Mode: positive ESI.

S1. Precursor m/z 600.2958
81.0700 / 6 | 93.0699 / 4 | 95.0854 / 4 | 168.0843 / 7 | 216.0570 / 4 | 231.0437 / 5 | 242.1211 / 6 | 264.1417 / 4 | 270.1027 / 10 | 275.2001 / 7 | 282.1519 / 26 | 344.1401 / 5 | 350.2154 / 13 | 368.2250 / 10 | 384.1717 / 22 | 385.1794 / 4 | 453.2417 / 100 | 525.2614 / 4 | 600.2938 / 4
Best ion formula, uncertain: C28H46N3O9S+. This scan alone may not settle the call. Retention 3.9 min.
Peak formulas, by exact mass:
m/z 600.2938 C28H46N3O9S+ precursor
m/z 525.2614 C26H41N2O7S+ (loss of C2H5NO2)
m/z 453.2417 C23H37N2O5S+ (loss of C5H9NO4)
m/z 385.1794 C18H29N2O5S+
m/z 384.1717 C18H28N2O5S+•
m/z 368.2250 C20H34NO3S+
m/z 282.1519 C15H24NO2S+
m/z 275.2001 C18H27O2+
m/z 270.1027 C18H12N3+
m/z 242.1211 C12H20NO2S+
m/z 168.0843 C9H14NS+
m/z 95.0854 C7H11+
m/z 81.0700 C6H9+

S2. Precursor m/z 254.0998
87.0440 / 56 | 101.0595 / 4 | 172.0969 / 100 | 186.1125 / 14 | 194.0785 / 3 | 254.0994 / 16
Tentatively 2-[acetyl(2-acetyloxyethyl)amino]ethyl acetate, CC(=O)OCCN(CCOC(C)=O)C(C)=O (C10H17NO5, [M+Na]+). Likely class: Carboxylic acids and derivatives. Retention 4.0 min.
Peak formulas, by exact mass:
m/z 254.0994 C10H17NNaO5+ precursor
m/z 186.1125 C9H16NO3+ (loss of CHNaO2)
m/z 172.0969 C8H14NO3+ (loss of C2H3NaO2)
m/z 87.0440 C4H7O2+ (loss of C6H10NNaO3)
Possible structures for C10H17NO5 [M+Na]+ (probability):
2-[acetyl(2-acetyloxyethyl)amino]ethyl acetate, CC(=O)OCCN(CCOC(C)=O)C(C)=O 0.65
none of these 0.35

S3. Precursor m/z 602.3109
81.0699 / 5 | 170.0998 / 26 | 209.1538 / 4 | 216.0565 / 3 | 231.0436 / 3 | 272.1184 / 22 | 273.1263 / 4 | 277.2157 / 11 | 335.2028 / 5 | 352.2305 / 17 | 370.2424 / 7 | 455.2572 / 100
Best ion formula, uncertain: C28H48N3O9S+. This scan alone may not settle the call. Retention 4.0 min.
Peak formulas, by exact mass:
m/z 455.2572 C23H39N2O5S+ (loss of C5H9NO4)
m/z 352.2305 C20H34NO2S+
m/z 335.2028 C20H31O2S+
m/z 277.2157 C18H29O2+
m/z 272.1184 C18H14N3+
m/z 170.0998 C9H16NS+
m/z 81.0699 C6H9+

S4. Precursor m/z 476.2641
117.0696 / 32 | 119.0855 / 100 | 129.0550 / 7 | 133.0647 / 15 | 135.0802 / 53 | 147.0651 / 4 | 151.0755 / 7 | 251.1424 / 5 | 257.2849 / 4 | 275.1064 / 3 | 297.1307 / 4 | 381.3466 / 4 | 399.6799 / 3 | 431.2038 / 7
Low-mass fragments fit 129.0550 C6H9O3+, 119.0855 C9H11+, 117.0696 C9H9+. No confident formula. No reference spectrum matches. Retention 3.9 min.

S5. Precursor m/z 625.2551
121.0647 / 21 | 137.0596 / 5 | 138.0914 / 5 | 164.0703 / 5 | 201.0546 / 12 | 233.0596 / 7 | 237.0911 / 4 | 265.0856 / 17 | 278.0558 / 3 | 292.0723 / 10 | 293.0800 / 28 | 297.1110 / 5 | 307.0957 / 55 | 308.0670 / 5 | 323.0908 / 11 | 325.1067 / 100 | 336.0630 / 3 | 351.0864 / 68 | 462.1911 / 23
[M+H]+ of C36H36N2O8; probably Grossamide or its isomer, COc1cc(C2Oc3c(OC)cc(C=CC(=O)NCCc4ccc(O)cc4)cc3C2C(=O)NCCc2ccc(O)cc2)ccc1O or a near isomer. Likely class: 2-arylbenzofuran flavonoids. Retention 4.0 min.
Peak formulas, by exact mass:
m/z 462.1911 C27H28NO6+ (loss of C9H9NO2)
m/z 351.0864 C20H15O6+
m/z 325.1067 C19H17O5+
m/z 323.0908 C19H15O5+
m/z 307.0957 C19H15O4+
m/z 297.1110 C18H17O4+
m/z 293.0800 C18H13O4+
m/z 292.0723 C18H12O4+•
m/z 265.0856 C17H13O3+
m/z 233.0596 C16H9O2+
m/z 201.0546 C12H9O3+
m/z 164.0703 C9H10NO2+
m/z 138.0914 C8H12NO+
m/z 137.0596 C8H9O2+
m/z 121.0647 C8H9O+
Possible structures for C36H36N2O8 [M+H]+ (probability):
Grossamide or its isomer, COc1cc(C2Oc3c(OC)cc(C=CC(=O)NCCc4ccc(O)cc4)cc3C2C(=O)NCCc2ccc(O)cc2)ccc1O 0.36
COc1cc(C=C(C(=O)NCCc2ccc(O)cc2)C(=Cc2ccc(O)c(OC)c2)C(=O)NCCc2ccc(O)cc2)ccc1O 0.05
COc1cc(O)cc(C2Oc3c(OC)cc(C=CC(=O)NCCc4ccc(O)cc4)cc3C2C(=O)NCCc2ccc(O)cc2)c1 0.03
none of these 0.56

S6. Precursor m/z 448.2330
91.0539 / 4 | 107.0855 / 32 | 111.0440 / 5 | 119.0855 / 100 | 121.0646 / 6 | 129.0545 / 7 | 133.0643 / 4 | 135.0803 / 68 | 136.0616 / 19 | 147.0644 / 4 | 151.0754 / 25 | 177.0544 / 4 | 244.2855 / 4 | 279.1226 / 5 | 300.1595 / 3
Likely formula C24H30O7 ([M+NH4]+, ion C24H34NO7+). Retention 3.8 min.
Peak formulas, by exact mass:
m/z 279.1226 C15H19O5+ (loss of C9H15NO2)
m/z 177.0544 C10H9O3+
m/z 151.0754 C9H11O2+
m/z 135.0803 C9H11O+
m/z 133.0643 C9H9O+
m/z 129.0545 C6H9O3+
m/z 121.0646 C8H9O+
m/z 119.0855 C9H11+
m/z 111.0440 C6H7O2+
m/z 107.0855 C8H11+
m/z 91.0539 C7H7+

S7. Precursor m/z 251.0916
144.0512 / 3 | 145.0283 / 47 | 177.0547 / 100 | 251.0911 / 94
Best ion formula, uncertain: C13H15O5+. Retention 3.8 min.
Peak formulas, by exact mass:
m/z 251.0911 C13H15O5+ precursor
m/z 177.0547 C10H9O3+ (loss of C3H6O2)
m/z 145.0283 C9H5O2+ (loss of C4H10O3)
Possible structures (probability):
1-feruloyl-glycerol, COc1cc(C=CC(=O)OCC(O)CO)ccc1O as [M+H-H2O]+ 0.27
COc1cc(C=CC(=O)OCC2CO2)ccc1O as [M+H]+ 0.05
none of these 0.68

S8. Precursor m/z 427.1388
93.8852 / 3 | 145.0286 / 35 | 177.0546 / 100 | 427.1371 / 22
Best ion formula, uncertain: C23H23O8+. Retention 3.9 min.
Peak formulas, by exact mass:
m/z 427.1371 C23H23O8+ precursor
m/z 177.0546 C10H9O3+
m/z 145.0286 C9H5O2+
Possible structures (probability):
Diferuloyl glycerol, COc1cc(C=CC(=O)OCC(O)COC(=O)C=Cc2ccc(O)c(OC)c2)ccc1O as [M+H-H2O]+ 0.23
COc1cc(C=CC(=O)C(OC(C)=O)C(=O)C=Cc2ccc(O)c(OC)c2)ccc1O as [M+H]+ 0.04
COc1cc(C=CC(=O)CC(=O)C=Cc2ccc(O)c(OCOC(C)=O)c2)ccc1O as [M+H]+ 0.04
COC(=O)COc1cc(C=CC(=O)CC(=O)C=Cc2ccc(O)c(OC)c2)ccc1O as [M+H]+ 0.04
1,2-diferuloyl-glycerol, COc1cc(C=CC(=O)OCC(CO)OC(=O)C=Cc2ccc(O)c(OC)c2)ccc1O as [M+H-H2O]+ 0.03
none of these 0.62

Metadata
Organism: Zea mays, Bacillus subtilis
Acquired on: Q-Exactive
Study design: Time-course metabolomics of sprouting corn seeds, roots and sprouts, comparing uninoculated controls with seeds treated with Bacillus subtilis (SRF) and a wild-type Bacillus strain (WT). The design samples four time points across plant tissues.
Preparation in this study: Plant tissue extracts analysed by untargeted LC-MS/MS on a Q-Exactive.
Time: time point T2
Material: root
Project: Corn Time Laps II
